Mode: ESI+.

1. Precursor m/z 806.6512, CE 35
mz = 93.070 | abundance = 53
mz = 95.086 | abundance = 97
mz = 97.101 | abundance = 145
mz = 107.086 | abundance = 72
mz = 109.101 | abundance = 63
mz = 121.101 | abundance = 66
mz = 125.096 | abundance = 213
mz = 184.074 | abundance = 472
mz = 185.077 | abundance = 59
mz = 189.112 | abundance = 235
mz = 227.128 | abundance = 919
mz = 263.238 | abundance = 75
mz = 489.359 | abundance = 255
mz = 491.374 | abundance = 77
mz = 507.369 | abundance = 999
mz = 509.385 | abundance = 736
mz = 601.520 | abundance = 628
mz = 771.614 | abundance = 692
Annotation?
Losses from the precursor: H2O + NH3 to 771.614. By mass alone: 125.096 C8H13O+, 121.101 C9H13+, 109.101 C8H13+, 107.086 C8H11+, 97.101 C7H13+, 95.086 C7H11+, 93.070 C7H9+. Elutes at 8.7 min.

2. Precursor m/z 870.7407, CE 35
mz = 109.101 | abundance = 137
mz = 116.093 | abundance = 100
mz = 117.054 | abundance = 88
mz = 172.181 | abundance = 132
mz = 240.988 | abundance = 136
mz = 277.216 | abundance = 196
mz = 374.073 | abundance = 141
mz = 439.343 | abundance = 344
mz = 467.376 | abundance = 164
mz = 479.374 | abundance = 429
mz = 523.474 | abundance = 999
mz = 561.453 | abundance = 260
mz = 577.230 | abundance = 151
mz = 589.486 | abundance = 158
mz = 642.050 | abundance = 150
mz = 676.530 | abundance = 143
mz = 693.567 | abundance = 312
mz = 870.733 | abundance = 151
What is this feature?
By mass alone: 172.181 C9H22N3+, 117.054 C5H9O3+, 109.101 C8H13+. Elutes at 8.6 min.

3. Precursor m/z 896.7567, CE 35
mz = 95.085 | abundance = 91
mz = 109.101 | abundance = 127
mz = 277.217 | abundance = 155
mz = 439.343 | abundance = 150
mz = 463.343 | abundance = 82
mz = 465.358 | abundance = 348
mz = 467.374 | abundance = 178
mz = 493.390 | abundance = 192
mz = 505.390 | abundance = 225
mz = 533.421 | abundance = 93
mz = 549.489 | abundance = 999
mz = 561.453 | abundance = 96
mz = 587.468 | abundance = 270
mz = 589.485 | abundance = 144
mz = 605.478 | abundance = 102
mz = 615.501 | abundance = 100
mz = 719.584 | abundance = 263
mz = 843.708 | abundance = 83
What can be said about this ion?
By mass alone: 109.101 C8H13+, 95.085 C7H11+. Elutes at 8.7 min.

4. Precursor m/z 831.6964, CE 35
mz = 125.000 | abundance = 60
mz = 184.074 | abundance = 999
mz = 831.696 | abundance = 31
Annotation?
Ion C47H96N2O7P+, likely [M+H]+ of C47H95N2O7P; structure open. Elutes at 8.6 min.
Peak assignments: 125.000 C2H6O4P+; 184.074 C5H15NO4P+; 831.696 precursor

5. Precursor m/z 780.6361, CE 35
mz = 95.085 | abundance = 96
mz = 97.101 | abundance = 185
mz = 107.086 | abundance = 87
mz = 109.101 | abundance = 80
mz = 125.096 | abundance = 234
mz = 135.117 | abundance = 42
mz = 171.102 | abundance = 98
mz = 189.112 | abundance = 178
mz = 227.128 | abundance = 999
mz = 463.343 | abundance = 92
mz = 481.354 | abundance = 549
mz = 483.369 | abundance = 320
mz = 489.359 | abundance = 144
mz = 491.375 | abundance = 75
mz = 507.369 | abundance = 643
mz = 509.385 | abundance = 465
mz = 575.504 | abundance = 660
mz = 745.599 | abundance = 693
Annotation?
Ion formula probably C46H86NO8+. Elutes at 8.6 min.
Peak assignments: 95.085 C7H11+; 97.101 C7H13+; 107.086 C8H11+; 109.101 C8H13+; 125.096 C8H13O+; 135.117 C10H15+; 171.102 C9H15O3+; 189.112 C9H17O4+; 227.128 C12H19O4+; 463.343 C28H47O5+; 481.354 C28H49O6+; 483.369 C28H51O6+; 491.375 C30H51O5+; 507.369 C30H51O6+; 509.385 C30H53O6+; 575.504 C37H67O4+; 745.599 C46H81O7+ loss of H2O + NH3

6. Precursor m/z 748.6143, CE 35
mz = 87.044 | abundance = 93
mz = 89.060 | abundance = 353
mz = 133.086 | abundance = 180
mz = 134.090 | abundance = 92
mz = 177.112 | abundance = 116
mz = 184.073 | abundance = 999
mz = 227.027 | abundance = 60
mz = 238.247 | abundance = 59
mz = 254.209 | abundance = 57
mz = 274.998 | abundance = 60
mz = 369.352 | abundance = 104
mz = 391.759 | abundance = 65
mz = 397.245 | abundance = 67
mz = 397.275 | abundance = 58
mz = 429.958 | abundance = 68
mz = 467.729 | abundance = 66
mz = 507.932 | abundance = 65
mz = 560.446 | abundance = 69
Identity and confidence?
By mass alone: 89.060 C4H9O2+, 87.044 C4H7O2+. Commonly read as 89.060 (polyethylene glycol unit), though other structures fit. The spectrum may be mixed. Elutes at 8.7 min.

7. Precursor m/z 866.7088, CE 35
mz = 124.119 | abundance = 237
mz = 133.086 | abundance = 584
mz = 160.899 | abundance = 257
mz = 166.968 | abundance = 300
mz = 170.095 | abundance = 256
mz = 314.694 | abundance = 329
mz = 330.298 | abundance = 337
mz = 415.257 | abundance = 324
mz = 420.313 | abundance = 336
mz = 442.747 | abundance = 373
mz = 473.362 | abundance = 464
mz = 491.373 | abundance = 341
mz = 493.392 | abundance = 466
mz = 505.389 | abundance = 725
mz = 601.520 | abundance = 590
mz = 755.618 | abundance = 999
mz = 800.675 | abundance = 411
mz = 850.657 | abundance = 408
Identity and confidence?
No annotation. Elutes at 8.7 min.

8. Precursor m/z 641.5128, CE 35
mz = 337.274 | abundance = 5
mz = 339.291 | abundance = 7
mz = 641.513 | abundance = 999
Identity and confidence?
Ion formula probably C39H70NaO5+. Elutes at 8.6 min.
Peak assignments: 337.274 C21H37O3+; 339.291 C21H39O3+; 641.513 precursor

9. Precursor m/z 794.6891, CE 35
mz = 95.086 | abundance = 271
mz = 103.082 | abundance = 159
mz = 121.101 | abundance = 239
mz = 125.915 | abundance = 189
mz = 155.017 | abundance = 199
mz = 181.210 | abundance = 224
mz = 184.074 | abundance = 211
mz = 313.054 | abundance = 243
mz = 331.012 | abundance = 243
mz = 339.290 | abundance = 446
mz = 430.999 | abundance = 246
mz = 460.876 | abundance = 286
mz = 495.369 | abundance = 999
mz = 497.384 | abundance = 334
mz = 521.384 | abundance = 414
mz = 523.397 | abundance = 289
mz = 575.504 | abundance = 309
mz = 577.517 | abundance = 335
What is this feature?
Ion formula probably C48H92NO7+. Elutes at 8.7 min.
Peak assignments: 95.086 C7H11+; 121.101 C9H13+; 184.074 C9H12O4+•; 339.290 C21H39O3+; 495.369 C29H51O6+; 497.384 C29H53O6+; 575.504 C37H67O4+; 577.517 C37H69O4+

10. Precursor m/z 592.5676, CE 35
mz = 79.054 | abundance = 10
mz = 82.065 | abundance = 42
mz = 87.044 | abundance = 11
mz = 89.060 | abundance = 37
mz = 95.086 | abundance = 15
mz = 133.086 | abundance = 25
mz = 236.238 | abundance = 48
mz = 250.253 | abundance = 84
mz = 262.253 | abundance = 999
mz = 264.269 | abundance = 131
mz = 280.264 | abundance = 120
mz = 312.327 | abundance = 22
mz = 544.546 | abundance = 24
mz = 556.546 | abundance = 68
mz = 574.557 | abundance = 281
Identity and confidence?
Tentatively the lipid Cer 38:2;O2 (C38H73NO3, [M+H]+). Elutes at 8.7 min.
Peak assignments: 82.065 C5H8N+; 236.238 C16H30N+; 250.253 C17H32N+; 262.253 C18H32N+; 264.269 C18H34N+; 280.264 C18H34NO+; 556.546 C38H70NO+ loss of 2 H2O; 574.557 C38H72NO2+ loss of H2O

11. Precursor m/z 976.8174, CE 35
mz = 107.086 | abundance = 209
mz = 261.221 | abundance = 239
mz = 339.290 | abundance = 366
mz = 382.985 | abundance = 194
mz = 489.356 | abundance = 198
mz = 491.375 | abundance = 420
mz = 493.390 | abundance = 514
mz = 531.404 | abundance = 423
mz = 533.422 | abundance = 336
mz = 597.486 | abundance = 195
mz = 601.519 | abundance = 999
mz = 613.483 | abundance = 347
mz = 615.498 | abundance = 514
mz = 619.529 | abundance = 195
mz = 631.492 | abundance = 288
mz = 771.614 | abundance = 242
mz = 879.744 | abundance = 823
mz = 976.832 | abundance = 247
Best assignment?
Ion formula probably C59H110NO9+. Elutes at 8.7 min.
Peak assignments: 107.086 C8H11+; 261.221 C18H29O+; 339.290 C21H39O3+; 491.375 C30H51O5+; 493.390 C30H53O5+; 601.519 C39H69O4+; 615.498 C39H67O5+; 619.529 C39H71O5+; 631.492 C39H67O6+; 879.744 C57H99O6+ loss of C2H11NO3

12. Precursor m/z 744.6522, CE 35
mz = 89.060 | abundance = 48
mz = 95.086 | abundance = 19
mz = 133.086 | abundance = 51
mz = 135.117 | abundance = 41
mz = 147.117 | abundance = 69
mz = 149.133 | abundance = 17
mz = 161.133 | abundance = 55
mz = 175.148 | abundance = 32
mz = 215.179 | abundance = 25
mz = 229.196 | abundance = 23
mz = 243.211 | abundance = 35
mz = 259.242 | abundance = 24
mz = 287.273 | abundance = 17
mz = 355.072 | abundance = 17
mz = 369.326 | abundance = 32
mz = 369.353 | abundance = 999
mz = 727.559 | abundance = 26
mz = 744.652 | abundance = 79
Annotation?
Formula candidates: C47H86NO5+ (83% of fragment height). Top candidate: [M+NH4]+ of C47H82O5. Assuming C47H86NO5+: fragment formulas: 369.353 C27H45+, 161.133 C12H17+, 147.117 C11H15+, 135.117 C10H15+. Elutes at 8.6 min.

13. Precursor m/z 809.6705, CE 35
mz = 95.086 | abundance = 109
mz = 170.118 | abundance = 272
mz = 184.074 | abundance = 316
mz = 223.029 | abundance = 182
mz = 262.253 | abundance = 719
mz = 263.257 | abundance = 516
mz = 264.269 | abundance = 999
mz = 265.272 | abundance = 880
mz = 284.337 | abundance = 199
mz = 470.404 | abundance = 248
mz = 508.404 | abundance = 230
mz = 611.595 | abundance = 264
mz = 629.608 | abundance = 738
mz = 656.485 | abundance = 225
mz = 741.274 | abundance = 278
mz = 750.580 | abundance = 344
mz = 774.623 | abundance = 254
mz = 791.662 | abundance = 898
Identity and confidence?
Losses from the precursor: C6H12O6 to 629.608. By mass alone: 170.118 C9H16NO2+, 95.086 C7H11+. Elutes at 8.6 min.

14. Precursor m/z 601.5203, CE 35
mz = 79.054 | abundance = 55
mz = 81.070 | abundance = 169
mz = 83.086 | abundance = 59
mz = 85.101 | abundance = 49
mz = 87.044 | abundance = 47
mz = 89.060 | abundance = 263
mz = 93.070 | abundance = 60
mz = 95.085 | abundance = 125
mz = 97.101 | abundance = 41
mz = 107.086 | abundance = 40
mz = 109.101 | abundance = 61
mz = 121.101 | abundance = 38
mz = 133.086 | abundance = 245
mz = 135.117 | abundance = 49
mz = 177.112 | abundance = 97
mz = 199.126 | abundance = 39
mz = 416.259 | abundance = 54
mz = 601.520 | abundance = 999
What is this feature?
Ion formula probably C39H69O4+. Elutes at 8.6 min.
Peak assignments: 79.054 C6H7+; 81.070 C6H9+; 83.086 C6H11+; 85.101 C6H13+; 87.044 C4H7O2+; 93.070 C7H9+; 95.085 C7H11+; 97.101 C7H13+; 107.086 C8H11+; 109.101 C8H13+; 121.101 C9H13+; 135.117 C10H15+; 601.520 precursor

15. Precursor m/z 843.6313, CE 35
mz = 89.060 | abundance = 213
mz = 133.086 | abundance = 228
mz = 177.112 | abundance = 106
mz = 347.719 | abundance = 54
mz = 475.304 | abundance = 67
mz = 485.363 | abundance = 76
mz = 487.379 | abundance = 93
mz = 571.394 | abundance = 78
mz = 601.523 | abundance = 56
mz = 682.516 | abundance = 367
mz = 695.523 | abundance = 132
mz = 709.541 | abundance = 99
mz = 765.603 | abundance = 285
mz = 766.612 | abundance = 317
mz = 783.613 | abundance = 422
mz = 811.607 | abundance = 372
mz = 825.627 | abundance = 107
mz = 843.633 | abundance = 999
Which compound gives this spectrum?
Ion formula probably C49H88NaO9+. A better scan would help confirm this. The spectrum may be mixed. Elutes at 8.7 min.
Peak assignments: 485.363 C31H49O4+; 487.379 C31H51O4+; 682.516 C41H71NaO6+•; 695.523 C42H72NaO6+; 811.607 C48H84NaO8+ loss of CH4O; 843.633 precursor

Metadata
Organism: Homo sapiens
Mass spectrometer: Obitrap ID-X Tribrid
Sample metadata: clinical group: deceased body donor; method: reversed-phase C18, positive ESI, lipidomics; material: tibial bone; decomposition stage: Fresh; time: 2-10 days (fresh, pre-placement)
Data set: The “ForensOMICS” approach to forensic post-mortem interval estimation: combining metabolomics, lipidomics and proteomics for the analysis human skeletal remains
